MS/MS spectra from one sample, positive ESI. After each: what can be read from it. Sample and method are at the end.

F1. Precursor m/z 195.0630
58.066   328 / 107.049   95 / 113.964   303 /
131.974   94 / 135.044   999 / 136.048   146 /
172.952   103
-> Low-mass fragments fit 58.066 C3H8N+. No formula scored well. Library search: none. Retention 1.9 min.

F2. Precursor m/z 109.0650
53.039   88 <C4H5+> / 67.055   126 <C5H7+> / 72.937   270 /
77.999   97 / 79.054   322 <C6H7+> / 81.034   183 <C5H5O+> /
81.070   391 <C6H9+> / 86.007   27 / 87.004   635 /
90.948   111 / 91.054   34 <C7H7+> / 94.041   82 <C6H6O+•> /
109.065   999 <precursor>
-> Likely formula C7H8O ([M+H]+, ion C7H9O+). Confidence 0.94. Retention 2.1 min.
Chance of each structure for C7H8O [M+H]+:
  2-Allylfuran, C=CCc1ccco1 0.06
  3-prop-2-enylfuran, C=CCc1ccoc1 0.04
  other 0.90

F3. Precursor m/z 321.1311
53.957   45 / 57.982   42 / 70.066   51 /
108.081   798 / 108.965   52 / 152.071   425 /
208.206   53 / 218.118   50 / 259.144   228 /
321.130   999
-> Low-mass fragments fit 152.071 C8H10NO2+, 108.081 C7H10N+, 70.066 C4H8N+. No formula scored well. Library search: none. Retention 2.5 min.

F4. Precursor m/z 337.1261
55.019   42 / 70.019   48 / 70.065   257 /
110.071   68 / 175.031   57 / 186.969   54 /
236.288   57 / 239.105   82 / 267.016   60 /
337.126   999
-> Low-mass fragments fit 110.071 C5H8N3+, 70.065 C4H8N+, 55.019 C3H3O+. Often a marker: 110.071 (histidine immonium), 70.065 (proline immonium); isomers are possible. No formula scored well. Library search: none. Retention 2.6 min.

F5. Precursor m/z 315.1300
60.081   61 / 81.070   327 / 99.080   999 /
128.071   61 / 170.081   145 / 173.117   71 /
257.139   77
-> Candidate ion formulas, none certain: C12H19N4O6+ (85% of fragment height). If right, neutral C12H18N4O6, [M+H]+. If C12H19N4O6+: main product ions: 173.117 C9H17O3+, 170.081 C8H12NO3+, 128.071 C6H10NO2+, 99.080 C6H11O+, 81.070 C6H9+, 60.081 C3H10N+. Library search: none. Retention 2.8 min.

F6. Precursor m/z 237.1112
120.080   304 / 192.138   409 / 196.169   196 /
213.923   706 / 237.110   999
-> Likely inorganic or metal-containing ion. This scan alone may not settle the call. Confidence 0.75. Retention 2.9 min.

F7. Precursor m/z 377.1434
229.097   76 <C13H13N2O2+> / 243.088   42 <C12H11N4O2+ (*n1c2nc(=O)[nH]c(=O)c-2nc2cc(C)c(C)cc21)> / 244.096   295 <C12H12N4O2+•> /
257.103   999 <C13H13N4O2+ (*Cn1c2nc(=O)[nH]c(=O)c-2nc2cc(C)c(C)cc21)> / 258.105   42 / 282.087   194 <C15H12N3O3+> /
360.119   215 <C17H18N3O6+>
-> [M+H]+ of C17H20N4O6, probably Riboflavin, Cc1cc2nc3c(=O)[nH]c(=O)nc-3n(CC(O)C(O)C(O)CO)c2cc1C. Class: Pteridines and derivatives. Confidence 0.80. Retention 3.0 min.
Chance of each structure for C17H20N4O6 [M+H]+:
  Riboflavin, Cc1cc2nc3c(=O)[nH]c(=O)nc-3n(CC(O)C(O)C(O)CO)c2cc1C 0.80
  other 0.20

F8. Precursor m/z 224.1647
58.054   55 / 147.082   71 / 164.143   108 <C11H18N+> /
192.138   999 <C12H18NO+> / 224.164   762 <precursor>
-> Likely formula C13H21NO2 ([M+H]+, ion C13H22NO2+). Confidence 0.79. Retention 3.0 min.
Chance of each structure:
  methyl 1-piperidin-3-ylbicyclo[2.1.1]hexane-5-carboxylate, COC(=O)C1C2CCC1(C1CCCNC1)C2 as [M+H]+ 0.33
  CCCCCCC1C(=NO)CCC1C(=O)OC as [M+H-H2O]+ 0.04
  other 0.63

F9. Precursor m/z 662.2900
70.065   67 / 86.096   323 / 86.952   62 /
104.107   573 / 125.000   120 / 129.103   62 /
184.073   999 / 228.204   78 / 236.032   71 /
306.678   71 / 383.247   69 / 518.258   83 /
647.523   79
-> Low-mass fragments fit 129.103 C6H13N2O+, 104.107 C5H14NO+, 86.096 C5H12N+, 70.065 C4H8N+. Often a marker: 104.107 (choline); isomers are possible. No formula scored well. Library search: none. Retention 3.1 min.

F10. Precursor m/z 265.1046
57.034   57 <C3H5O+> / 57.907   57 / 67.054   96 <C5H7+> /
79.054   236 <C6H7+> / 81.034   73 <C5H5O+> / 81.070   83 <C6H9+> /
83.049   67 <C5H7O+> / 91.054   88 <C7H7+> / 93.070   91 <C7H9+> /
107.049   88 <C7H7O+> / 109.065   71 <C7H9O+> / 117.070   119 <C9H9+> /
119.086   85 <C9H11+> / 129.070   59 <C10H9+> / 131.086   99 <C10H11+> /
143.959   59 / 145.101   121 <C11H13+> / 173.097   65 <C12H13O+> /
175.855   65 / 205.007   71 / 206.813   67 /
265.104   999 <precursor>
-> Ion formula probably C12H18NaO5+. Confidence 0.57. Retention 3.8 min.

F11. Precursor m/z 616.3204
70.065   120 <C4H8N+> / 86.096   215 <C5H12N+> / 104.107   421 <C5H14NO+> /
120.081   47 <C8H10N+> / 184.073   999 <C5H15NO4P+> / 185.078   50
-> Tentatively the lipid LPC 22:6;O3 (C30H50NO10P, [M+H]+). Confidence 0.65. Retention 3.9 min.

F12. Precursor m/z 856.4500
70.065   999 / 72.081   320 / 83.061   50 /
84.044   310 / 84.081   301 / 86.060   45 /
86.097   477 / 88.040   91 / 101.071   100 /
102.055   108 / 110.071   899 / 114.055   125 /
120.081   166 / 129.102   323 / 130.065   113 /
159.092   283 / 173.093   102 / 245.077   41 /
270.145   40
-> Low-mass fragments fit 159.092 C10H11N2+, 130.065 C9H8N+, 129.102 C6H13N2O+, 120.081 C8H10N+, 114.055 C5H8NO2+, 110.071 C5H8N3+, 102.055 C4H8NO2+, 101.071 C4H9N2O+, 88.040 C3H6NO2+, 86.097 C5H12N+, 84.081 C5H10N+, 84.044 C4H6NO+, 72.081 C4H10N+, 70.065 C4H8N+. Often a marker: 159.092 (tryptophan immonium), 120.081 (phenylalanine immonium), 110.071 (histidine immonium); isomers are possible. No formula scored well. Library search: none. Retention 4.0 min.

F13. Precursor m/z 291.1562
81.070   67 <C6H9+> / 91.055   58 <C7H7+> / 93.070   67 <C7H9+> /
106.924   65 / 107.050   58 <C7H7O+> / 107.140   57 /
119.086   95 <C9H11+> / 151.113   61 <C10H15O+> / 161.096   96 <C11H13O+> /
204.198   65 / 233.797   67 / 234.830   67 /
269.105   71 / 273.186   100 / 291.157   999 <precursor>
-> Ion formula probably C15H24NaO4+. Confidence 0.56. Retention 4.1 min.

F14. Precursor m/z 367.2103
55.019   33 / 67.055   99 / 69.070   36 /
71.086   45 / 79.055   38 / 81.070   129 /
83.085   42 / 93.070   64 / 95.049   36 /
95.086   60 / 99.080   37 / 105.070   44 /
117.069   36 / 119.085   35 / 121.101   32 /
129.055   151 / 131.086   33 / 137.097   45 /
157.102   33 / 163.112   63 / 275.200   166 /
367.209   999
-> Low-mass fragments fit 163.112 C11H15O+, 157.102 C12H13+, 137.097 C9H13O+, 131.086 C10H11+, 129.055 C6H9O3+, 121.101 C9H13+, 119.085 C9H11+, 117.069 C9H9+, 105.070 C8H9+, 99.080 C6H11O+, 95.086 C7H11+, 95.049 C6H7O+, 93.070 C7H9+, 83.085 C6H11+, 81.070 C6H9+, 79.055 C6H7+, 71.086 C5H11+, 69.070 C5H9+, 67.055 C5H7+, 55.019 C3H3O+. No formula scored well. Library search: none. Retention 4.3 min.

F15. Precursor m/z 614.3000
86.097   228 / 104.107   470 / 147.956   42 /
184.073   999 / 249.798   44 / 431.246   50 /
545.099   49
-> Low-mass fragments fit 104.107 C5H14NO+, 86.097 C5H12N+. Often a marker: 104.107 (choline); isomers are possible. Candidate ion formulas, none certain: C30H50NO8P2+ (81% of fragment height). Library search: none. Retention 4.5 min.

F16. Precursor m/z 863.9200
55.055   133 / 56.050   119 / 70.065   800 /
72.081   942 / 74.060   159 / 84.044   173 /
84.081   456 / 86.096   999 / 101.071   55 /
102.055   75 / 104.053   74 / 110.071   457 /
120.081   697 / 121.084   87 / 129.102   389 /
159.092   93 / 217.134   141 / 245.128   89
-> Low-mass fragments fit 159.092 C10H11N2+, 129.102 C6H13N2O+, 120.081 C8H10N+, 110.071 C5H8N3+, 102.055 C4H8NO2+, 101.071 C4H9N2O+, 86.096 C5H12N+, 84.081 C5H10N+, 84.044 C4H6NO+, 74.060 C3H8NO+, 72.081 C4H10N+, 70.065 C4H8N+, 56.050 C3H6N+, 55.055 C4H7+. Often a marker: 120.081 (phenylalanine immonium), 110.071 (histidine immonium), 86.096 (leucine or isoleucine immonium); isomers are possible. No formula scored well. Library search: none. Retention 4.5 min.

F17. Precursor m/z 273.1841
67.055   148 <C5H7+> / 79.054   82 <C6H7+> / 81.070   238 <C6H9+> /
91.054   79 <C7H7+> / 93.070   95 <C7H9+> / 95.085   143 <C7H11+> /
107.085   81 <C8H11+> / 117.070   87 <C9H9+> / 119.085   90 <C9H11+> /
123.081   72 <C8H11O+> / 131.085   119 <C10H11+> / 137.132   350 <C10H17+> /
143.086   77 <C11H11+> / 145.101   348 <C11H13+> / 147.080   92 <C10H11O+> /
157.101   69 <C12H13+> / 159.117   82 <C12H15+> / 161.096   129 <C11H13O+> /
161.132   138 <C12H17+> / 171.118   98 <C13H15+> / 179.143   109 <C12H19O+> /
273.185   999 <precursor>
-> Ion formula probably C18H25O2+. Confidence 0.87. Retention 4.5 min.

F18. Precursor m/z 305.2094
54.049   36 / 73.874   43 / 93.070   77 <C7H9+> /
95.085   46 <C7H11+> / 97.101   73 <C7H13+> / 105.070   61 <C8H9+> /
107.086   54 <C8H11+> / 109.101   49 <C8H13+> / 119.085   182 <C9H11+> /
125.096   75 <C8H13O+> / 135.080   99 <C9H11O+> / 136.873   41 /
145.101   79 <C11H13+> / 145.825   42 / 147.081   168 <C10H11O+> /
175.111   50 / 203.126   58 / 220.763   45 /
273.184   275 <C18H25O2+> / 305.211   999 <precursor>
-> Ion formula probably C19H29O3+. This scan alone may not settle the call. Confidence 0.82. Retention 4.5 min.

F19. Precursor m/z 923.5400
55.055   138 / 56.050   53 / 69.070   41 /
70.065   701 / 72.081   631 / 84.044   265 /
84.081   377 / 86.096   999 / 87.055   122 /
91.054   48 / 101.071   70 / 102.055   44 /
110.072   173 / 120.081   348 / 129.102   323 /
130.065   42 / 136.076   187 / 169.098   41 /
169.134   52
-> Low-mass fragments fit 169.134 C9H17N2O+, 136.076 C8H10NO+, 129.102 C6H13N2O+, 120.081 C8H10N+, 110.072 C5H8N3+, 101.071 C4H9N2O+, 87.055 C3H7N2O+, 86.096 C5H12N+, 84.081 C5H10N+, 84.044 C4H6NO+, 72.081 C4H10N+, 70.065 C4H8N+, 56.050 C3H6N+, 55.055 C4H7+. Often a marker: 136.076 (tyrosine immonium), 120.081 (phenylalanine immonium), 110.072 (histidine immonium); isomers are possible. No formula scored well. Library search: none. Retention 4.6 min.

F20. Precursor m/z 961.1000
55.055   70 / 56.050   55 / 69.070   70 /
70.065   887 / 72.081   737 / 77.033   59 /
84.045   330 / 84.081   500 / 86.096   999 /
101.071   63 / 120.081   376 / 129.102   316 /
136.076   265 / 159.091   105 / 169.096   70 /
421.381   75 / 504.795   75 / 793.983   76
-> Low-mass fragments fit 159.091 C10H11N2+, 136.076 C8H10NO+, 129.102 C6H13N2O+, 120.081 C8H10N+, 101.071 C4H9N2O+, 86.096 C5H12N+, 84.081 C5H10N+, 84.045 C4H6NO+, 72.081 C4H10N+, 70.065 C4H8N+, 69.070 C5H9+, 56.050 C3H6N+, 55.055 C4H7+. Often a marker: 136.076 (tyrosine immonium), 120.081 (phenylalanine immonium), 86.096 (leucine or isoleucine immonium); isomers are possible. No formula scored well. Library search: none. Retention 4.7 min.

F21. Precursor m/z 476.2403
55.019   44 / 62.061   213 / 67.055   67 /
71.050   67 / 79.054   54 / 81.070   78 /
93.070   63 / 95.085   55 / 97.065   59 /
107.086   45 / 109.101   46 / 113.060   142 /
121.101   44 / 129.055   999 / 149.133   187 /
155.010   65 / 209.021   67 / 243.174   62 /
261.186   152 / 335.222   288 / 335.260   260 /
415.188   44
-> Losses from the precursor: C2H8NO4P to 335.222. Candidate ion formulas, none certain: C22H39NO8P+ (97% of fragment height). If right, neutral C22H38NO8P, [M+H]+. If C22H39NO8P+: fragments: 415.188 C20H32O7P+, 335.222 C20H31O4+, 261.186 C17H25O2+, 243.174 C17H23O+, 209.021 C6H10O6P+, 155.010 C3H8O5P+, 149.133 C11H17+, 129.055 C6H9O3+, 121.101 C9H13+, 113.060 C6H9O2+, 109.101 C8H13+, 107.086 C8H11+, 97.065 C6H9O+, 95.085 C7H11+, 93.070 C7H9+, 81.070 C6H9+, 79.054 C6H7+, 71.050 C4H7O+, 67.055 C5H7+, 62.061 C2H8NO+, 55.019 C3H3O+. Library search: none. Retention 5.0 min.

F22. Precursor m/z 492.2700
62.061   79 <C2H8NO+> / 67.055   60 <C5H7+> / 71.086   125 <C5H11+> /
81.070   120 <C6H9+> / 93.070   111 <C7H9+> / 99.081   122 <C6H11O+> /
107.086   249 <C8H11+> / 119.086   53 <C9H11+> / 121.101   82 <C9H13+> /
124.016   62 <C2H7NO3P+> / 135.117   133 <C10H15+> / 137.879   54 /
151.112   118 <C10H15O+> / 155.011   145 <C3H8O5P+> / 161.133   108 <C12H17+> /
179.143   999 <C12H19O+> / 263.074   64 / 277.216   468 <C18H29O2+> /
351.254   782 <C21H35O4+> / 352.259   82 / 376.787   68 /
431.220   271 <C21H36O7P+>
-> Ion formula probably C23H43NO8P+. Confidence 0.69. Retention 5.0 min.

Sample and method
Sample origin: Mus musculus
MS platform: Q Exactive
Sample: material: kidney; extract: methanol-water (1:1); method: C18 reverse phase, positive ESI, Q Exactive; sex: female
Project: ABX 3D Mouse Plates 17-21
Keywords: Antibiotics, mouse models
